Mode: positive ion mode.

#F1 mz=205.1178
72.080 100 C4H10N+
130.884 49
116.070 35 C5H10NO2+ loss of C3H7NO2
102.055 30 C4H8NO2+
132.068 27
42.034 25 C2H4N+
163.144 23
88.074 12
56.049 8 C3H6N+
ID: Best ion formula, uncertain: C8H17N2O4+. Class: Carboxylic acids and derivatives. (p = 0.51). It comes off at 3532 s.
Chance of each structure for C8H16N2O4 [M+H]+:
- 14% 2-[carboxymethyl-[2-(dimethylamino)ethyl]amino]acetic acid, CN(C)CCN(CC(=O)O)CC(=O)O
- 86% not listed

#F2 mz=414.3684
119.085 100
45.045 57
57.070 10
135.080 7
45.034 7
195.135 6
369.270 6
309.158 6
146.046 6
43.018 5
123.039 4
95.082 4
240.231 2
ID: Formula candidates: C23H48N3O3+ (69% of fragment height). If right, neutral C23H47N3O3, [M+H]+. If C23H48N3O3+: fragment formulas: 135.080 C9H11O+, 119.085 C9H11+, 57.070 C4H9+, 45.034 C2H5O+, 43.018 C2H3O+. It comes off at 6209 s.

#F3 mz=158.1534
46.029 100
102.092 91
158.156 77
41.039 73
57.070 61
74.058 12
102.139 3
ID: Formula candidates: C9H20NO+ (87% of fragment height). If right, neutral C9H19NO, [M+H]+. If C9H20NO+: fragment formulas: 102.092 C5H12NO+, 57.070 C4H9+, 46.029 CH4NO+, 41.039 C3H5+. Mass differences fit C4H8 to 102.092. It comes off at 6260 s.

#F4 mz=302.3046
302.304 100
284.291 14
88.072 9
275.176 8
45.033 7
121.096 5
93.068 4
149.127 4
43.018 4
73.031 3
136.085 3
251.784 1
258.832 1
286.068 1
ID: Best ion formula, uncertain: C18H40NO2+. It comes off at 6268 s.

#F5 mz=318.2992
318.300 100 precursor
122.080 58 C4H12NO3+
270.278 48 C17H36NO+ loss of CH4O2
58.064 33 C3H8N+
71.085 23 C5H11+
272.232 19
111.043 14
282.259 13
88.076 11 C4H10NO+
45.044 10
56.050 10 C3H6N+
105.070 9 C8H9+
41.038 8 C3H5+
45.034 8 C2H5O+
ID: Best ion formula, uncertain: C18H40NO3+. (p = 0.86). It comes off at 6351 s.
Chance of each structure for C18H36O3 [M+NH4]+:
- 23% 2-hydroxyoctadecanoate, CCCCCCCCCCCCCCCCC(O)C(=O)O
- 4% 10(S)-Hydroxyoctadecanoic acid, CCCCCCCCC(O)CCCCCCCCC(=O)O
- 73% not listed

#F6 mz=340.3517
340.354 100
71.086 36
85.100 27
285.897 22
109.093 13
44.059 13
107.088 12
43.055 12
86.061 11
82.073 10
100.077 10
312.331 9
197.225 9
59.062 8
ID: Low-mass fragments fit 86.061 C4H8NO+, 85.100 C6H13+, 71.086 C5H11+, 43.055 C3H7+. It comes off at 6463 s.

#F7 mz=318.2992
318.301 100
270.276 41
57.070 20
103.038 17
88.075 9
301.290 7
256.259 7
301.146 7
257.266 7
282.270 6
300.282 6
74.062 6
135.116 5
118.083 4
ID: Best ion formula, uncertain: C18H40NO3+. It comes off at 6756 s.

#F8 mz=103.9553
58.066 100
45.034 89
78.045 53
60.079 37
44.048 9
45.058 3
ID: Unknown. It comes off at 6785 s.

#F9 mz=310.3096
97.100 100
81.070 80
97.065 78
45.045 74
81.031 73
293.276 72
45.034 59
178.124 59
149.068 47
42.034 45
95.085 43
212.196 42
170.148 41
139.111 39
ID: Ion C20H40NO+, likely [M+H]+ of C20H39NO; structure open. Much of the strong signal is not assigned to this ion. It comes off at 7116 s.

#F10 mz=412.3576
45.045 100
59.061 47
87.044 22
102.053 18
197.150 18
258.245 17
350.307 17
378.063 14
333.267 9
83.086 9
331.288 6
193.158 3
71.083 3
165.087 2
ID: Low-mass fragments fit 87.044 C4H7O2+, 83.086 C6H11+, 59.061 C2H7N2+. It comes off at 7149 s.

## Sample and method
Organism or sample type: Homo sapiens
Instrument: 6545 Q-TOF LC/MS
Dose: 10 uL injection
Data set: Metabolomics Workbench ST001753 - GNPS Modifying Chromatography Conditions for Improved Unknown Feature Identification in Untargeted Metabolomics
Keywords: GNPS
